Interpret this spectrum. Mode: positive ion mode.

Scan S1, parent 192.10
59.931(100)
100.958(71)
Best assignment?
Likely inorganic or metal-containing ion. This scan alone may not settle the call. Estimated probability 0.78. Retention time: 18.3 min.

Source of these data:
Organism or sample type: Mus musculus
Acquired on: ABI Sciex 5600 TripleTOF
Study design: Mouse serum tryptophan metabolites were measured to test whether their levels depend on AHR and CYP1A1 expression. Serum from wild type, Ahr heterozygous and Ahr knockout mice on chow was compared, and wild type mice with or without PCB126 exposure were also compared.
Genotype: wild type
Material: serum
Treatment: untreated control
This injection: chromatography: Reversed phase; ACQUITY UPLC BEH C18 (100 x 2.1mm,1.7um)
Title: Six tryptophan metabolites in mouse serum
